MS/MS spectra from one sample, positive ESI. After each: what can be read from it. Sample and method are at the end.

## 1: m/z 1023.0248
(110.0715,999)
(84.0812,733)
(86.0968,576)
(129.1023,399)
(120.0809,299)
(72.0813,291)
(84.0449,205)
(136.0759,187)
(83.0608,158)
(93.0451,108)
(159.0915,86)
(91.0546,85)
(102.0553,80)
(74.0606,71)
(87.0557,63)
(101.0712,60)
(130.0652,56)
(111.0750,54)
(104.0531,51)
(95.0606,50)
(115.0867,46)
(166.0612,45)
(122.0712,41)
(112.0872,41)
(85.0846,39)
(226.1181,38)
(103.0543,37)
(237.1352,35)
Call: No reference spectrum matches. No confident formula. By mass alone: 159.0915 C10H11N2+, 130.0652 C9H8N+, 120.0809 C8H10N+, 110.0715 C5H8N3+, 102.0553 C4H8NO2+, 101.0712 C4H9N2O+, 95.0606 C5H7N2+, 93.0451 C5H5N2+, 91.0546 C7H7+, 87.0557 C3H7N2O+, 86.0968 C5H12N+, 84.0812 C5H10N+, 84.0449 C4H6NO+, 83.0608 C4H7N2+, 74.0606 C3H8NO+, 72.0813 C4H10N+. RT 2.5 min.

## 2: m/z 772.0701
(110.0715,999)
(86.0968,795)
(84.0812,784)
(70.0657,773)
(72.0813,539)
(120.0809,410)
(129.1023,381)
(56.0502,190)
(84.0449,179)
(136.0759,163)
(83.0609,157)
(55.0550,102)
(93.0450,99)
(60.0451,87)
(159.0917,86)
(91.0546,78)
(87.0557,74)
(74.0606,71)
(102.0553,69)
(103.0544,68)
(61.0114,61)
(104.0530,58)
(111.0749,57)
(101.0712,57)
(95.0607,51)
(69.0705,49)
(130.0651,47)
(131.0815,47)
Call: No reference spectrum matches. No confident formula. By mass alone: 159.0917 C10H11N2+, 120.0809 C8H10N+, 110.0715 C5H8N3+, 103.0544 C8H7+, 102.0553 C4H8NO2+, 101.0712 C4H9N2O+, 95.0607 C5H7N2+, 93.0450 C5H5N2+, 91.0546 C7H7+, 87.0557 C3H7N2O+, 86.0968 C5H12N+, 84.0812 C5H10N+, 84.0449 C4H6NO+, 83.0609 C4H7N2+, 74.0606 C3H8NO+, 72.0813 C4H10N+, 70.0657 C4H8N+, 60.0451 C2H6NO+, 56.0502 C3H6N+, 55.0550 C4H7+. RT 2.5 min.

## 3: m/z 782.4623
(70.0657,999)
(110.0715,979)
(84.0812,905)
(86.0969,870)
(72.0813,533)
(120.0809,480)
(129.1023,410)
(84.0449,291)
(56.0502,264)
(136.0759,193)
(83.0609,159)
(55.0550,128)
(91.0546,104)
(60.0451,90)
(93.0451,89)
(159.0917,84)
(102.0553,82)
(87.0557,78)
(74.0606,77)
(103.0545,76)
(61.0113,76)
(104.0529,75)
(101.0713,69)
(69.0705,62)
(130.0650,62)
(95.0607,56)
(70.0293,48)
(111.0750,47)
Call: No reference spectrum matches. No confident formula. By mass alone: 159.0917 C10H11N2+, 130.0650 C9H8N+, 120.0809 C8H10N+, 110.0715 C5H8N3+, 103.0545 C8H7+, 102.0553 C4H8NO2+, 101.0713 C4H9N2O+, 95.0607 C5H7N2+, 93.0451 C5H5N2+, 91.0546 C7H7+, 87.0557 C3H7N2O+, 86.0969 C5H12N+, 84.0812 C5H10N+, 84.0449 C4H6NO+, 83.0609 C4H7N2+, 74.0606 C3H8NO+, 72.0813 C4H10N+, 70.0657 C4H8N+, 69.0705 C5H9+, 60.0451 C2H6NO+, 56.0502 C3H6N+, 55.0550 C4H7+. RT 2.5 min.

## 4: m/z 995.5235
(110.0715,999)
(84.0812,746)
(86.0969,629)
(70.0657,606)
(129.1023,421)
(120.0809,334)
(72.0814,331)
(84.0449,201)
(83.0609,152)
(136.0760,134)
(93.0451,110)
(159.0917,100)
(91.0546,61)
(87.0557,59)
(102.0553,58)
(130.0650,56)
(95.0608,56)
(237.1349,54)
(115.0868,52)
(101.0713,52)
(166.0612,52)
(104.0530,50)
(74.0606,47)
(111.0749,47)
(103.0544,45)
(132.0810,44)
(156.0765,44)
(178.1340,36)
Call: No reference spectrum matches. No confident formula. By mass alone: 159.0917 C10H11N2+, 130.0650 C9H8N+, 120.0809 C8H10N+, 115.0868 C5H11N2O+, 110.0715 C5H8N3+, 102.0553 C4H8NO2+, 101.0713 C4H9N2O+, 95.0608 C5H7N2+, 93.0451 C5H5N2+, 91.0546 C7H7+, 87.0557 C3H7N2O+, 86.0969 C5H12N+, 84.0812 C5H10N+, 84.0449 C4H6NO+, 83.0609 C4H7N2+, 72.0814 C4H10N+, 70.0657 C4H8N+. RT 2.5 min.

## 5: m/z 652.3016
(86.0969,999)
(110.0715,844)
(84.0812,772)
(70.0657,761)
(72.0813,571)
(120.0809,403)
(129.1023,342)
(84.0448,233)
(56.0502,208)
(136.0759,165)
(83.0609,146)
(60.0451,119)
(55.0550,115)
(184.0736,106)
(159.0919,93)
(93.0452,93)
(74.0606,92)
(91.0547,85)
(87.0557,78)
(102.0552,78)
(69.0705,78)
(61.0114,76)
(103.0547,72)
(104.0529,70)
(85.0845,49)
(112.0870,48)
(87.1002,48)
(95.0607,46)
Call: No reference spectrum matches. No confident formula. By mass alone: 159.0919 C10H11N2+, 120.0809 C8H10N+, 110.0715 C5H8N3+, 103.0547 C8H7+, 102.0552 C4H8NO2+, 93.0452 C5H5N2+, 91.0547 C7H7+, 87.0557 C3H7N2O+, 86.0969 C5H12N+, 84.0812 C5H10N+, 84.0448 C4H6NO+, 83.0609 C4H7N2+, 74.0606 C3H8NO+, 72.0813 C4H10N+, 70.0657 C4H8N+, 69.0705 C5H9+, 60.0451 C2H6NO+, 56.0502 C3H6N+, 55.0550 C4H7+. RT 2.5 min.

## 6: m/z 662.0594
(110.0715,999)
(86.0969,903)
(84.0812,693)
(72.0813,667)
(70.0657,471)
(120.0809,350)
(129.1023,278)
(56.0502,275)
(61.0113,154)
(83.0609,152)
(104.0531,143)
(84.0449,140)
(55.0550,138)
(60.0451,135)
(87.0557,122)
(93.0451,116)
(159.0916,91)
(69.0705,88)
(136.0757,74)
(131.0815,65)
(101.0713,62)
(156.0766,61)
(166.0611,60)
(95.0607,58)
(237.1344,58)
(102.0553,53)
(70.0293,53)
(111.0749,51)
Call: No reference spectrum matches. No confident formula. By mass alone: 159.0916 C10H11N2+, 156.0766 C6H10N3O2+, 131.0815 C5H11N2O2+, 120.0809 C8H10N+, 110.0715 C5H8N3+, 102.0553 C4H8NO2+, 101.0713 C4H9N2O+, 95.0607 C5H7N2+, 93.0451 C5H5N2+, 87.0557 C3H7N2O+, 86.0969 C5H12N+, 84.0812 C5H10N+, 84.0449 C4H6NO+, 83.0609 C4H7N2+, 72.0813 C4H10N+, 70.0657 C4H8N+, 70.0293 C3H4NO+, 69.0705 C5H9+, 60.0451 C2H6NO+, 56.0502 C3H6N+, 55.0550 C4H7+. RT 2.6 min.

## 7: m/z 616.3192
(86.0969,999) (C5H12N+)
(184.0733,793) (C5H15NO4P+)
(110.0715,695)
(70.0657,524) (C4H8N+)
(84.0812,494) (C5H10N+)
(72.0814,469) (C4H10N+)
(104.1073,405) (C5H14NO+)
(120.0810,313) (C8H10N+)
(129.1023,240)
(557.1638,239)
(124.9999,204) (C2H6O4P+)
(56.0502,182) (C3H6N+)
(498.1498,164)
(84.0449,146) (C4H6NO+)
(616.3196,133) (C30H51NO10P+ precursor)
(136.0758,131) (C8H10NO+)
(83.0608,113)
(60.0451,108) (C2H6NO+)
(497.1420,104)
(55.0550,95) (C4H7+)
(91.0547,79) (C7H7+)
(60.0815,76) (C3H10N+)
(74.0606,75) (C3H8NO+)
(87.0557,71)
(93.0451,62)
(102.0552,60) (C4H8NO2+)
(61.0114,56)
(159.0918,47)
Call: Ion formula probably C30H51NO10P+. A better scan would help confirm this. RT 2.6 min.

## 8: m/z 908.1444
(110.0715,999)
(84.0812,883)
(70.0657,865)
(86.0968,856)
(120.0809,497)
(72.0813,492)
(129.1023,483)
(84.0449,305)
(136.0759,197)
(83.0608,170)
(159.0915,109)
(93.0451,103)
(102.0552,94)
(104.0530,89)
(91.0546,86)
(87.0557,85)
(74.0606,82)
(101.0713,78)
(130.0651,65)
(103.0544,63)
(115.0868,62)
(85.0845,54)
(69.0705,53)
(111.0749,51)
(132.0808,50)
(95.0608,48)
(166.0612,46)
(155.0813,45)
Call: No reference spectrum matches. No confident formula. By mass alone: 159.0915 C10H11N2+, 132.0808 C9H10N+, 130.0651 C9H8N+, 120.0809 C8H10N+, 115.0868 C5H11N2O+, 110.0715 C5H8N3+, 103.0544 C8H7+, 102.0552 C4H8NO2+, 101.0713 C4H9N2O+, 93.0451 C5H5N2+, 91.0546 C7H7+, 87.0557 C3H7N2O+, 86.0968 C5H12N+, 84.0812 C5H10N+, 84.0449 C4H6NO+, 83.0608 C4H7N2+, 74.0606 C3H8NO+, 72.0813 C4H10N+, 70.0657 C4H8N+, 69.0705 C5H9+. RT 2.6 min.

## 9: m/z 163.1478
(163.1480,999) (C12H19+ precursor)
(105.0338,911)
(107.0858,686) (C8H11+ (C4H8 lost))
(121.1013,550) (C9H13+ (C3H6 lost))
(93.0703,515) (C7H9+ (C5H10 lost))
(81.0704,440) (C6H9+ (C6H10 lost))
(95.0859,386) (C7H11+ (C5H8 lost))
(79.0547,324) (C6H7+ (C6H12 lost))
(67.0549,152) (C5H7+ (C7H12 lost))
(135.1169,146) (C10H15+ (C2H4 lost))
(91.0546,129) (C7H7+ (C5H12 lost))
(69.0705,128) (C5H9+ (C7H10 lost))
(145.0647,115)
(117.0698,113)
(95.0495,88)
(83.0861,87) (C6H11+ (C6H8 lost))
(55.0550,86) (C4H7+)
(105.0701,62) (C8H9+ (C4H10 lost))
(107.0493,62)
(145.1010,58)
(121.0649,42)
(119.0856,40) (C9H11+ (C3H8 lost))
(135.0802,36)
(140.0301,35)
(53.0394,34)
(109.1016,33)
(115.0545,33)
(135.0442,21)
Call: Composition C12H19+; not identified further. RT 2.6 min.

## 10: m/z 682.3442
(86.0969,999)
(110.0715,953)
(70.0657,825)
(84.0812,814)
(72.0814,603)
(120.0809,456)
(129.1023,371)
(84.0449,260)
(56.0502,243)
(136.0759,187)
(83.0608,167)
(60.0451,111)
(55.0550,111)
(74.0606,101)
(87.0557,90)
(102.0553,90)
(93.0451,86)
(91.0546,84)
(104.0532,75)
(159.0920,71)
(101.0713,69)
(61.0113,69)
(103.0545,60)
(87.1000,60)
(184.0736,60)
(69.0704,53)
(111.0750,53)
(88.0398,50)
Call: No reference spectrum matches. No confident formula. By mass alone: 159.0920 C10H11N2+, 120.0809 C8H10N+, 110.0715 C5H8N3+, 103.0545 C8H7+, 102.0553 C4H8NO2+, 101.0713 C4H9N2O+, 93.0451 C5H5N2+, 91.0546 C7H7+, 88.0398 C3H6NO2+, 87.0557 C3H7N2O+, 86.0969 C5H12N+, 84.0812 C5H10N+, 84.0449 C4H6NO+, 83.0608 C4H7N2+, 74.0606 C3H8NO+, 72.0814 C4H10N+, 70.0657 C4H8N+, 69.0704 C5H9+, 60.0451 C2H6NO+, 56.0502 C3H6N+, 55.0550 C4H7+. RT 2.6 min.

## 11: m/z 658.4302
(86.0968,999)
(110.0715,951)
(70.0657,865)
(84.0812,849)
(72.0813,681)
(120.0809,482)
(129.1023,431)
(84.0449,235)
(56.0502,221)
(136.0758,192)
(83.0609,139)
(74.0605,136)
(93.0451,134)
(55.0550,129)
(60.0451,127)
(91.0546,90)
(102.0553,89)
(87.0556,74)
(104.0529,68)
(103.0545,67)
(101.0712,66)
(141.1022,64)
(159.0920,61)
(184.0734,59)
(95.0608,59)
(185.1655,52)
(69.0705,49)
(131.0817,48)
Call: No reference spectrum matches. No confident formula. By mass alone: 159.0920 C10H11N2+, 120.0809 C8H10N+, 110.0715 C5H8N3+, 103.0545 C8H7+, 102.0553 C4H8NO2+, 101.0712 C4H9N2O+, 95.0608 C5H7N2+, 93.0451 C5H5N2+, 91.0546 C7H7+, 87.0556 C3H7N2O+, 86.0968 C5H12N+, 84.0812 C5H10N+, 84.0449 C4H6NO+, 83.0609 C4H7N2+, 74.0605 C3H8NO+, 72.0813 C4H10N+, 70.0657 C4H8N+, 60.0451 C2H6NO+, 56.0502 C3H6N+, 55.0550 C4H7+. RT 2.6 min.

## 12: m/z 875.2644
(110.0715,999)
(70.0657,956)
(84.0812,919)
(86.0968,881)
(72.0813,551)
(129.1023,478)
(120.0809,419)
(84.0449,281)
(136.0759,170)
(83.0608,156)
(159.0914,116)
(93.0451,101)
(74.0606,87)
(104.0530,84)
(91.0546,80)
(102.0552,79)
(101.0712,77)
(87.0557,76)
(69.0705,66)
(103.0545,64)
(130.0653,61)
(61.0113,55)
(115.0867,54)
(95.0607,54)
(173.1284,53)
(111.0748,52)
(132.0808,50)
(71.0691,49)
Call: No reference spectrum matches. No confident formula. By mass alone: 159.0914 C10H11N2+, 132.0808 C9H10N+, 130.0653 C9H8N+, 120.0809 C8H10N+, 115.0867 C5H11N2O+, 110.0715 C5H8N3+, 103.0545 C8H7+, 102.0552 C4H8NO2+, 101.0712 C4H9N2O+, 95.0607 C5H7N2+, 93.0451 C5H5N2+, 91.0546 C7H7+, 87.0557 C3H7N2O+, 86.0968 C5H12N+, 84.0812 C5H10N+, 84.0449 C4H6NO+, 83.0608 C4H7N2+, 74.0606 C3H8NO+, 72.0813 C4H10N+, 70.0657 C4H8N+, 69.0705 C5H9+. RT 2.7 min.

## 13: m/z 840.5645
(89.0601,999) (C4H9O2+)
(133.0860,619) (C6H13O3+)
(87.0445,348) (C4H7O2+)
(277.2158,289) (C18H29O2+)
(177.1123,264) (C8H17O4+)
(121.0649,220) (C8H9O+)
(233.1896,216) (C16H25O+)
(147.0804,144) (C10H11O+)
(131.0704,130) (C6H11O3+)
(840.5668,107) (C42H82NO15+ precursor)
(175.0964,104) (C8H15O4+)
(321.2419,94) (C20H33O3+)
(91.0546,83) (C7H7+)
(150.0675,68)
(221.1382,67) (C10H21O5+)
(165.0911,65) (C10H13O2+)
(149.0961,64) (C10H13O+)
(93.0703,62) (C7H9+)
(823.5382,56)
(119.0857,53) (C9H11+)
(119.0492,49) (C8H7O+)
(259.2048,48)
(135.0806,44) (C9H11O+)
(73.0654,41) (C4H9O+)
(191.1065,40) (C12H15O2+)
(163.1116,34)
(303.2311,33)
(211.1326,33)
Call: C42H82NO15+; most likely C42H78O15 as [M+NH4]+. No structure assigned. RT 2.9 min.
Candidates for C42H78O15 [M+NH4]+, with the chance of each: Triton X-100.14, CC(C)(C)CC(C)(C)c1ccc(OCCOCCOCCOCCOCCOCCOCCOCCOCCOCCOCCOCCOCCOCCO)cc1, p=0.30; CCCCCCCCc1ccc(OCCOCCOCCOCCOCCOCCOCCOCCOCCOCCOCCOCCOCCOCCO)cc1, p=0.15; something else, p=0.55

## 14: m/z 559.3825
(89.0602,999) (C4H9O2+)
(57.0706,797) (C4H9+)
(133.0860,605) (C6H13O3+)
(121.0649,397) (C8H9O+)
(277.2159,359) (C18H29O2+)
(233.1898,227) (C16H25O+)
(177.1123,189) (C8H17O4+)
(165.0911,185) (C10H13O2+)
(87.0445,149) (C4H7O2+)
(147.0804,139) (C10H11O+)
(93.0704,99) (C7H9+)
(447.2599,77) (C22H39O9+)
(150.0673,68)
(91.0546,66) (C7H7+)
(209.1168,66) (C12H17O3+)
(119.0860,59) (C9H11+)
(321.2413,57)
(131.0706,43) (C6H11O3+)
(259.2050,42) (C18H27O+)
(135.0808,42) (C9H11O+)
(149.0965,41) (C10H13O+)
(119.0495,36)
(559.3810,36) (C30H55O9+ precursor)
(95.0497,34)
(191.1074,34)
(499.1483,34)
(359.2054,31)
(500.1538,28)
Call: Tentatively Anapoe-X-114, CC(C)(C)CC(C)(C)c1ccc(OCCOCCOCCOCCOCCOCCOCCOCCO)cc1 (C30H54O9, [M+H]+). Likely class: Benzene and substituted derivatives. RT 3.0 min.
Candidates for C30H54O9 [M+H]+, with the chance of each: Anapoe-X-114, CC(C)(C)CC(C)(C)c1ccc(OCCOCCOCCOCCOCCOCCOCCOCCO)cc1, p=0.70; something else, p=0.30

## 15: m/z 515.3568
(89.0602,999)
(57.0706,827) (C4H9+ (piece *C(C)(C)C))
(133.0860,642)
(121.0649,505) (C8H9O+)
(277.2158,323) (C18H29O2+ (piece *CCOCCOc1ccc(C(C)(C)CC(C)(C)C)cc1))
(233.1897,251) (C16H25O+ (piece *CCOc1ccc(C(C)(C)CC(C)(C)C)cc1))
(165.0908,246) (C10H13O2+)
(403.2321,221) (C20H35O8+ (piece *c1ccc(OCCOCCOCCOCCOCCOCCOCCO)cc1))
(177.1124,204)
(147.0805,142) (C10H11O+)
(209.1172,135) (C12H17O3+)
(87.0447,118) (C4H7O2+)
(93.0702,110) (C7H9+)
(321.2413,70)
(515.3596,70) (C28H51O8+ precursor)
(150.0677,69)
(91.0544,67) (C7H7+)
(119.0492,49) (C8H7O+)
(95.0496,47) (C6H7O+)
(315.1807,43) (C16H27O6+)
(119.0858,43) (C9H11+)
(221.1387,38)
(149.0965,36)
(191.1072,35)
(259.2047,32)
(103.0547,31)
(131.0701,30)
(359.2073,28)
Call: [M+H]+ of C28H50O8, probably CC(C)(C)CC(C)(C)c1ccc(OCCOCCOCCOCCOCCOCCOCCO)cc1. Likely class: Benzene and substituted derivatives. RT 3.0 min.
Candidates for C28H50O8 [M+H]+, with the chance of each: CC(C)(C)CC(C)(C)c1ccc(OCCOCCOCCOCCOCCOCCOCCO)cc1, p=0.71; something else, p=0.29

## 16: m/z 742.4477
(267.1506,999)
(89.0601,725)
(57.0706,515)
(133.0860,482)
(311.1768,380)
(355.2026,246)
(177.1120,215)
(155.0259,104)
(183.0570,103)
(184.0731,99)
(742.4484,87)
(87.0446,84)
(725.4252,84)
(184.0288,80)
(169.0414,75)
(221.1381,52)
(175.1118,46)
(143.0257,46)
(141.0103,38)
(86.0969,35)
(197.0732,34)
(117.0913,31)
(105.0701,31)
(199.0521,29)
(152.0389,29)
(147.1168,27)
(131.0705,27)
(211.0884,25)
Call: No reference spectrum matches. Tentative formulas, best first: C35H69NO13P+ 0.19. By mass alone: 89.0601 C4H9O2+, 87.0446 C4H7O2+, 57.0706 C4H9+. RT 3.0 min.

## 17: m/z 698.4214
(267.1508,999)
(89.0602,766) (C4H9O2+)
(57.0706,527) (C4H9+)
(133.0860,497) (C6H13O3+)
(311.1766,373) (C17H28O3P+)
(355.2031,254) (C19H32O4P+)
(177.1122,234) (C8H17O4+)
(155.0258,137)
(183.0573,127)
(681.3970,125) (C33H62O12P+ (NH3 lost))
(698.4237,121) (C33H65NO12P+ precursor)
(87.0445,91) (C4H7O2+)
(169.0417,88)
(184.0285,81)
(184.0732,73) (C5H15NO4P+)
(221.1383,59) (C10H21O5+)
(143.0257,45)
(399.2277,43)
(197.0731,43)
(175.1114,41) (C12H15O+)
(141.0099,38)
(105.0702,36)
(152.0389,29)
(147.1168,29)
(73.0654,28)
(265.1638,26)
(86.0969,25)
(130.0867,25)
Call: Ion formula probably C33H65NO12P+. This ion alone may not settle the call. RT 3.0 min.

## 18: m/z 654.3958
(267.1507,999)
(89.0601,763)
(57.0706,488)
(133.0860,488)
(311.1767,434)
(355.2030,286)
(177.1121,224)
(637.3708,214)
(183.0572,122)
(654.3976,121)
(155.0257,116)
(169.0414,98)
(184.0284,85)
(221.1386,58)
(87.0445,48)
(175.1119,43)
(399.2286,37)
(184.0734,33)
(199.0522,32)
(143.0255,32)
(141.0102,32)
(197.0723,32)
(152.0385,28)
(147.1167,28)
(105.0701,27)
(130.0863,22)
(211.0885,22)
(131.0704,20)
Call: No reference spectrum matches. Tentative formulas, best first: C31H61NO11P+ 0.24. Neutral losses: NH3 to 637.3708. By mass alone: 89.0601 C4H9O2+, 57.0706 C4H9+. RT 3.0 min.

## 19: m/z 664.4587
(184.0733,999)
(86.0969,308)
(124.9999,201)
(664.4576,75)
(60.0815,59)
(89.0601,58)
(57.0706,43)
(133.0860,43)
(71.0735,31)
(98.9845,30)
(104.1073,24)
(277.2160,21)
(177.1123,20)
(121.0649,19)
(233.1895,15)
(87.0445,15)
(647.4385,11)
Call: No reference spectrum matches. Tentative formulas, best first: C32H67NNaO11+ 0.09. By mass alone: 89.0601 C4H9O2+, 86.0969 C5H12N+, 60.0815 C3H10N+. RT 3.1 min.

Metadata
Sample origin: Golden Syrian hamster
Acquired on: Q Exactive Plus
Treatment: no antibiotics
Method: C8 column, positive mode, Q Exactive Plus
Health: infected with Leishmania donovani
Material: spleen
Title: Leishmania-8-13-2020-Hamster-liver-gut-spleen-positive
